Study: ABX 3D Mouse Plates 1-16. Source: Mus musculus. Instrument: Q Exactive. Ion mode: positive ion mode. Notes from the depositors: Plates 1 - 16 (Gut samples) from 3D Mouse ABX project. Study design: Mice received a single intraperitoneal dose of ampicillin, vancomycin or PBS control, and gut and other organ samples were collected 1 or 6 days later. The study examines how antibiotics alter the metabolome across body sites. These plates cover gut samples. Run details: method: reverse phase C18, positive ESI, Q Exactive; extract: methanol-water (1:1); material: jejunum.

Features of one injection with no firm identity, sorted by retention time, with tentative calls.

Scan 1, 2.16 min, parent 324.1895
70.0656 14 C4H8N+
72.0812 7 C4H10N+
84.0447 4 C4H6NO+
84.0810 6 C5H10N+
86.0966 16 C5H12N+
110.0714 14 C5H8N3+
120.0809 4 C8H10N+
129.1024 5
140.0684 11 C5H11NNaO2+
154.0838 4 C6H13NNaO2+
211.1058 15 C8H16N2NaO3+
225.1214 53 C9H18N2NaO3+ (loss of C5H9NO)
235.1195 4
324.1900 100 precursor
Best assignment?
C14H27N3NaO4+; most likely C14H27N3O4 as [M+Na]+. No structure assigned. (p = 0.78)

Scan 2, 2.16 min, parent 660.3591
70.0656 100 C4H8N+
72.0811 17 C4H10N+
86.0967 83 C5H12N+
101.0710 14 C4H9N2O+
102.0551 13 C4H8NO2+
129.1025 13
145.0972 13 C6H13N2O2+
157.0976 14 C7H13N2O2+
173.0925 34 C7H13N2O3+
185.0928 30 C8H13N2O3+
215.1400 13 C10H19N2O3+
268.1286 16 C12H18N3O4+
286.1773 22
304.1505 56 C12H22N3O6+
Annotation?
Best ion formula, uncertain: C28H50N7O11+. (p = 0.53)

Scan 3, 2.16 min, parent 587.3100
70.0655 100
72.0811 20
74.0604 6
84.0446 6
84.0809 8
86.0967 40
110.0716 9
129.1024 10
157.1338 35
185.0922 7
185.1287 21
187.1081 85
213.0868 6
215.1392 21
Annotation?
Fragments with one fitting formula: 157.1338 C8H17N2O+, 110.0716 C5H8N3+, 86.0967 C5H12N+, 84.0809 C5H10N+, 84.0446 C4H6NO+, 74.0604 C3H8NO+, 72.0811 C4H10N+, 70.0655 C4H8N+. No confident formula. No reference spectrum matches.

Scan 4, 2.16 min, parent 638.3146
70.0656 48 C4H8N+
72.0811 16 C4H10N+
84.0445 6 C4H6NO+
84.0811 13 C5H10N+
86.0969 25 C5H12N+
101.0711 7 C4H9N2O+
110.0714 26 C5H8N3+
120.0811 100 C8H10N+
129.1023 16
157.0611 7 C6H9N2O3+
165.1026 31 C9H13N2O+
189.1249 6
276.1341 24 C14H18N3O3+
638.3149 17 precursor
Identity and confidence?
Best ion formula, uncertain: C28H44N7O10+. (p = 0.54).
Chance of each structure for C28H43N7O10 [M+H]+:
CC(NC(=O)C(CO)NC(=O)C(CO)NC(=O)C(CCC(N)=O)NC(=O)C(N)Cc1ccccc1)C(=O)NC(C(=O)O)C(C)C (in silico) (11%)
not listed (89%)

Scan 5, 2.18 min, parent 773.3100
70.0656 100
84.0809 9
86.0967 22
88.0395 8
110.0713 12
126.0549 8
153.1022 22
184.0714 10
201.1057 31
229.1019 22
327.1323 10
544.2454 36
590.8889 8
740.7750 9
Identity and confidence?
Fragments with one fitting formula: 153.1022 C8H13N2O+, 126.0549 C6H8NO2+, 110.0713 C5H8N3+, 88.0395 C3H6NO2+, 86.0967 C5H12N+, 84.0809 C5H10N+, 70.0656 C4H8N+. No confident formula. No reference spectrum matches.

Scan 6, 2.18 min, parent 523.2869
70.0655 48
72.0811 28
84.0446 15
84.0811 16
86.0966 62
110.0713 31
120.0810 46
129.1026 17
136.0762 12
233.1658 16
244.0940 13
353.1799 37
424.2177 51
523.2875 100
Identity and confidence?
Fragments with one fitting formula: 136.0762 C8H10NO+, 120.0810 C8H10N+, 110.0713 C5H8N3+, 86.0966 C5H12N+, 84.0811 C5H10N+, 84.0446 C4H6NO+, 72.0811 C4H10N+, 70.0655 C4H8N+. Ranked ion formulas (unconfirmed): C23H43N2O11+, score 0.33. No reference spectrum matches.

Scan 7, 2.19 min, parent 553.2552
70.0655 32 C4H8N+
72.0812 21 C4H10N+
84.0446 15 C4H6NO+
84.0810 20 C5H10N+
86.0966 41 C5H12N+
110.0715 100 C5H8N3+
120.0810 24 C8H10N+
129.1024 33
136.0760 15 C8H10NO+
155.0929 17 C6H11N4O+
156.0776 10 C6H10N3O2+
249.0991 11 C11H13N4O3+
266.1243 19 C11H16N5O3+
285.1567 10
What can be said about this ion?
C23H37N8O6S+; most likely C23H38N8O7S as [M+H-H2O]+. No structure assigned. This scan alone may not settle the call. (p = 0.77).
Chance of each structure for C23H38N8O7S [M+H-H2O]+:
CSCCC(NC(=O)C(Cc1cnc[nH]1)NC(=O)C(CCC(N)=O)NC(=O)CNC(=O)C(N)C(C)C)C(=O)O (in silico) (6%)
CSCCC(NC(=O)C(NC(=O)CNC(=O)C(CCC(N)=O)NC(=O)C(N)Cc1cnc[nH]1)C(C)C)C(=O)O (5%)
not listed (89%)

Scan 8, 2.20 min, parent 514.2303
70.0656 100 C4H8N+
72.0812 44 C4H10N+
84.0810 25 C5H10N+
86.0967 68 C5H12N+
110.0716 56 C5H8N3+
129.1027 26
156.0771 55 C6H10N3O2+
185.1650 17 C10H21N2O+
187.1073 17 C8H15N2O3+
226.0806 33 C7H13N3NaO4+
252.0966 17 C9H15N3NaO4+
270.1068 43
383.1920 22
514.2318 76 precursor
Identity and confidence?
C20H37N5NaO7S+; most likely C20H37N5O7S as [M+Na]+. No structure assigned. This ion alone may not settle the call. (p = 0.84)

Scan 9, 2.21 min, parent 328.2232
70.0655 100 C4H8N+
72.0811 19 C4H10N+
84.0809 3
86.0966 20 C5H12N+
110.0714 4
120.0809 3
169.1338 11 C9H17N2O+
183.1494 12 C10H19N2O+
197.1287 10 C10H17N2O2+
211.1444 5 C11H19N2O2+
215.1395 39 C10H19N2O3+
229.1550 71 C11H21N2O3+ (loss of C5H9NO)
230.1580 4
328.2233 12 precursor
What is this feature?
[M+H]+ of C16H29N3O4; a weak lead is Diprotin B, CC(C)CC(NC(=O)C1CCCN1C(=O)C(N)C(C)C)C(=O)O or something close to it. Class: Carboxylic acids and derivatives. (p = 0.52).
Chance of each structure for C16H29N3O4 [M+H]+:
Diprotin B, CC(C)CC(NC(=O)C1CCCN1C(=O)C(N)C(C)C)C(=O)O (30%)
CCC(C)C(NC(=O)C1CCCN1C(=O)C(N)C(C)C)C(=O)O (11%)
not listed (59%)

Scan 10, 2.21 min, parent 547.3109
70.0656 44 C4H8N+
72.0812 99 C4H10N+
84.0446 20 C4H6NO+
86.0966 100 C5H12N+
101.0710 15 C4H9N2O+
120.0658 16 C4H10NO3+
129.1025 33
173.1288 68 C8H17N2O2+
201.1236 59 C9H17N2O3+
228.1350 24 C10H18N3O3+
230.1140 37 C9H16N3O4+
231.0979 25 C9H15N2O5+
240.1346 15 C11H18N3O3+
329.1828 14 C14H25N4O5+
What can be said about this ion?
Best ion formula, uncertain: C23H43N6O9+. (p = 0.69)

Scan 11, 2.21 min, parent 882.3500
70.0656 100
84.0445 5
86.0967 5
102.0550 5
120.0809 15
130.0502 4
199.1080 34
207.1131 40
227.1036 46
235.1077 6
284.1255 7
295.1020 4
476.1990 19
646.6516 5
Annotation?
Fragments with one fitting formula: 120.0809 C8H10N+, 84.0445 C4H6NO+, 70.0656 C4H8N+. No confident formula. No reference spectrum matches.

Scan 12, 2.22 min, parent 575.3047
70.0655 81 C4H8N+
72.0812 55 C4H10N+
84.0445 24 C4H6NO+
84.0811 14 C5H10N+
86.0966 100 C5H12N+
101.0710 26 C4H9N2O+
110.0715 14 C5H8N3+
129.1024 29
133.0612 20 C4H9N2O3+
173.1288 48 C8H17N2O2+
187.1084 18 C8H15N2O3+
201.1236 37 C9H17N2O3+
242.1506 14 C11H20N3O3+
244.0930 22 C9H14N3O5+
Identity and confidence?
Best ion formula, uncertain: C24H43N6O10+. This spectrum alone may not be enough to confirm it. (p = 0.57)

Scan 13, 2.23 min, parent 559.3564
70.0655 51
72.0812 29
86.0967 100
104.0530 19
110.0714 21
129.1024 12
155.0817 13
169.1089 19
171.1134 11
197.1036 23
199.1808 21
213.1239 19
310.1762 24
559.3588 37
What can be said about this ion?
Fragments with one fitting formula: 171.1134 C8H15N2O2+, 155.0817 C7H11N2O2+, 110.0714 C5H8N3+, 86.0967 C5H12N+, 72.0812 C4H10N+, 70.0655 C4H8N+. No confident formula. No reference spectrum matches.

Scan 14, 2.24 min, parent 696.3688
70.0656 100 C4H8N+
72.0810 30 C4H10N+
84.0809 18 C5H10N+
86.0964 49 C5H12N+
110.0714 46 C5H8N3+
129.1026 17
136.0760 25 C8H10NO+
156.0771 73 C6H10N3O2+
167.0816 28 C8H11N2O2+
185.0925 24 C8H13N2O3+
214.1197 18 C9H16N3O3+
224.1030 9 C10H14N3O3+
255.1460 26 C11H19N4O3+
311.1363 21
Identity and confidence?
Best ion formula, uncertain: C30H50N9O10+. (p = 0.67)

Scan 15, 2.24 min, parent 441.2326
70.0656 100 C4H8N+
72.0812 28 C4H10N+
84.0447 12 C4H6NO+
84.0810 20 C5H10N+
86.0967 42 C5H12N+
110.0715 31 C5H8N3+
116.0709 17 C5H10NO2+
120.0811 13 C8H10N+
129.1023 17
213.0865 15 C9H13N2O4+
229.1550 14 C11H21N2O3+
328.1483 18 C12H23N3NaO6+
412.3019 10
441.2350 33 precursor
Best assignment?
Best ion formula, uncertain: C18H34N4NaO7+. (p = 0.51)

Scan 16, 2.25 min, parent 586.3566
70.0655 20 C4H8N+
72.0812 100 C4H10N+
86.0967 12 C5H12N+
129.1024 18
161.0924 16 C6H13N2O3+
171.1131 12 C8H15N2O2+
171.1495 39 C9H19N2O+
183.1129 11 C9H15N2O2+
199.1444 26 C10H19N2O2+
228.1348 44 C10H18N3O3+
299.1723 12 C13H23N4O4+
299.2087 13 C14H27N4O3+
327.2030 34
426.2725 9 C20H36N5O5+
Best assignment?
C26H48N7O8+; most likely C26H47N7O8 as [M+H]+. No structure assigned. (p = 0.71)

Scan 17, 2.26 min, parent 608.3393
70.0656 46 C4H8N+
72.0812 14 C4H10N+
84.0811 10 C5H10N+
86.0966 30 C5H12N+
104.0529 14
110.0715 18 C5H8N3+
120.0812 10 C8H10N+
129.1026 11
136.0761 10 C8H10NO+
367.1963 25 C15H28N4NaO5+
420.2593 23
466.2647 23
537.3018 35
608.3411 100 precursor
What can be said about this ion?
Best ion formula, uncertain: C26H47N7NaO8+. (p = 0.71)

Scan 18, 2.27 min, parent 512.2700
70.0656 88 C4H8N+
72.0812 29 C4H10N+
84.0446 23 C4H6NO+
84.0810 29 C5H10N+
86.0967 98 C5H12N+
102.0552 14 C4H8NO2+
110.0715 100 C5H8N3+
120.0809 19 C8H10N+
129.1024 28
136.0761 15 C8H10NO+
156.0772 43 C6H10N3O2+
256.0917 20 C8H15N3NaO5+
413.2019 18
512.2712 59 precursor
What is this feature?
Best ion formula, uncertain: C21H39N5NaO8+. (p = 0.69)

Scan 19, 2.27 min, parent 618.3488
70.0655 18 C4H8N+
72.0812 25 C4H10N+
84.0446 8 C4H6NO+
84.0810 8 C5H10N+
86.0966 100 C5H12N+
129.1024 10
141.0661 9 C6H9N2O2+
213.0878 7
228.1344 7 C10H18N3O3+
230.1142 19
231.0984 13
248.1249 11
254.1500 32 C12H20N3O3+
272.1616 9
What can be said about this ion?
Best ion formula, uncertain: C26H48N7O10+. (p = 0.75).
Chance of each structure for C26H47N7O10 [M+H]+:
CC(C)CC(NC(=O)C(NC(=O)CN)C(C)O)C(=O)NC(C(=O)NC(CCC(N)=O)C(=O)NC(C(=O)O)C(C)O)C(C)C (in silico) (12%)
not listed (88%)

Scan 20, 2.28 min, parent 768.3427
70.0655 11 C4H8N+
72.0812 43 C4H10N+
74.0605 12 C3H8NO+
84.0444 14 C4H6NO+
101.0709 13 C4H9N2O+
102.0551 18 C4H8NO2+
129.1023 21
136.0760 41 C8H10NO+
169.0614 10 C7H9N2O3+
187.0715 13 C7H11N2O4+
201.0873 28 C8H13N2O4+
237.1238 100 C12H17N2O3+
240.1346 14 C11H18N3O3+
265.1189 28
Annotation?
C33H50N7O14+; most likely C33H49N7O14 as [M+H]+. No structure assigned. Class: Polypeptides. (p = 0.89).
Chance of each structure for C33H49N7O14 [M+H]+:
CC(NC(=O)C(CCC(=O)O)NC(=O)C(NC(=O)CNC(=O)C(CCC(=O)O)NC(=O)C(Cc1ccc(O)cc1)NC(=O)C(N)C(C)O)C(C)C)C(=O)O (in silico) (17%)
not listed (83%)

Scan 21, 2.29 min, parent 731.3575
70.0656 95 C4H8N+
72.0810 53 C4H10N+
84.0811 35 C5H10N+
86.0967 100 C5H12N+
102.0552 63 C4H8NO2+
115.0505 69 C4H7N2O2+
129.1027 51
183.1133 40 C9H15N2O2+
187.0717 62 C7H11N2O4+
201.0870 40 C8H13N2O4+
201.1237 50 C9H17N2O3+
211.1078 39 C10H15N2O3+
244.0928 74 C9H14N3O5+
315.1303 36
Which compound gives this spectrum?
C30H51N8O13+; most likely C30H50N8O13 as [M+H]+. No structure assigned. Class: Polypeptides. (p = 0.83)

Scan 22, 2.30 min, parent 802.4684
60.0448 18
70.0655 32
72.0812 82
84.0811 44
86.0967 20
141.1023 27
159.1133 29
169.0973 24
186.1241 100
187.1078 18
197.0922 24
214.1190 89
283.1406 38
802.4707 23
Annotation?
Fragments with one fitting formula: 169.0973 C8H13N2O2+, 159.1133 C7H15N2O2+, 141.1023 C7H13N2O+, 86.0967 C5H12N+, 84.0811 C5H10N+, 72.0812 C4H10N+, 70.0655 C4H8N+, 60.0448 C2H6NO+. No confident formula. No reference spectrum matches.

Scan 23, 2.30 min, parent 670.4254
70.0655 87 C4H8N+
84.0809 11 C5H10N+
86.0966 100 C5H12N+
110.0714 26 C5H8N3+
115.0870 13 C5H11N2O+
120.0812 12 C8H10N+
140.0820 16 C6H10N3O+
157.1337 57 C8H17N2O+
158.0927 13 C6H12N3O2+
175.1192 19 C6H15N4O2+
185.1288 51 C9H17N2O2+
245.1139 13
255.1456 36 C11H19N4O3+
670.4256 39 precursor
Which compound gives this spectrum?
Best ion formula, uncertain: C30H56N9O8+. (p = 0.75)

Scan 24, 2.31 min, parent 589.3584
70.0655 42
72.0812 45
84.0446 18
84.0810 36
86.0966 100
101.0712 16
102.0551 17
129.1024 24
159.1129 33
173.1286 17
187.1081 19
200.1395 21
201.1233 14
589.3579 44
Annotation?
Fragments with one fitting formula: 173.1286 C8H17N2O2+, 159.1129 C7H15N2O2+, 102.0551 C4H8NO2+, 101.0712 C4H9N2O+, 86.0966 C5H12N+, 84.0810 C5H10N+, 84.0446 C4H6NO+, 72.0812 C4H10N+, 70.0655 C4H8N+. No confident formula. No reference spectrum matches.

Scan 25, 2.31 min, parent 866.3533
70.0656 100 C4H8N+
86.0966 4 C5H12N+
101.0707 4 C4H9N2O+
110.0714 19 C5H8N3+
116.0708 5 C5H10NO2+
120.0811 26 C8H10N+
199.1080 37 C9H15N2O3+
207.1131 44 C11H15N2O2+
227.1030 47 C10H15N2O4+
235.1081 7 C12H15N2O3+
284.1259 25 C13H14N7O+
460.2047 23
544.2532 5
618.6313 4
Identity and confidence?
Best ion formula, uncertain: C36H52N9O16+. Class: Polypeptides. (p = 0.89).
Chance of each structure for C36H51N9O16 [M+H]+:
CC(NC(=O)C(CO)NC(=O)CNC(=O)C(CCC(=O)O)NC(=O)C1CCCN1C(=O)C(CC(=O)O)NC(=O)CNC(=O)C(Cc1ccccc1)NC(=O)C(N)CO)C(=O)O (in silico) (16%)
not listed (84%)

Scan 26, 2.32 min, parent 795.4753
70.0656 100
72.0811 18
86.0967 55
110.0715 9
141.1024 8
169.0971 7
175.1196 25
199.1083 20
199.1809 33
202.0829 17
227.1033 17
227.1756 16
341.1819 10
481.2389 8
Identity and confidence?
Fragments with one fitting formula: 141.1024 C7H13N2O+, 110.0715 C5H8N3+, 86.0967 C5H12N+, 72.0811 C4H10N+, 70.0656 C4H8N+. No confident formula. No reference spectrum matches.

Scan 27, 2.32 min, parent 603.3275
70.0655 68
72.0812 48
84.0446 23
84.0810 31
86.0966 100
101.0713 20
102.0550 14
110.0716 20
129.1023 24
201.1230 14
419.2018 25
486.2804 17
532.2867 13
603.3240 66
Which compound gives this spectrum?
Fragments with one fitting formula: 110.0716 C5H8N3+, 102.0550 C4H8NO2+, 101.0713 C4H9N2O+, 86.0966 C5H12N+, 84.0810 C5H10N+, 84.0446 C4H6NO+, 72.0812 C4H10N+, 70.0655 C4H8N+. No confident formula. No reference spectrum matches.

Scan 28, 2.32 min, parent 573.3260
70.0655 100 C4H8N+
72.0812 43 C4H10N+
84.0446 13 C4H6NO+
84.0810 16 C5H10N+
86.0966 60 C5H12N+
101.0711 15 C4H9N2O+
110.0714 10 C5H8N3+
129.1023 20
147.0764 8 C5H11N2O3+
171.0765 8 C7H11N2O3+
187.1081 18 C8H15N2O3+
215.1397 9 C10H19N2O3+
226.1181 8 C10H16N3O3+
229.1550 78 C11H21N2O3+
What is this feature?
C25H45N6O9+; most likely C25H44N6O9 as [M+H]+. No structure assigned. This scan alone may not settle the call. (p = 0.74)

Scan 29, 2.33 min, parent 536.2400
70.0655 36 C4H8N+
72.0812 18 C4H10N+
84.0446 13 C4H6NO+
84.0810 11 C5H10N+
86.0966 100 C5H12N+
88.0394 13 C3H6NO2+
110.0715 20 C5H8N3+
120.0809 23 C8H10N+
129.1024 14
141.0660 51 C6H9N2O2+
201.1239 33 C9H17N2O3+
256.0930 41 C10H14N3O5+
274.1036 26 C10H16N3O6+
359.1930 12 C15H27N4O6+
Best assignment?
C21H38N5O9S+; most likely C21H37N5O9S as [M+H]+. No structure assigned. (p = 0.82).
Chance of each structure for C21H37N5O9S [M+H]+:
CCC(C)C(NC(=O)C(CC(=O)O)NC(=O)C(NC(=O)CN)C(C)O)C(=O)NC(CCSC)C(=O)O (in silico) (16%)
not listed (84%)
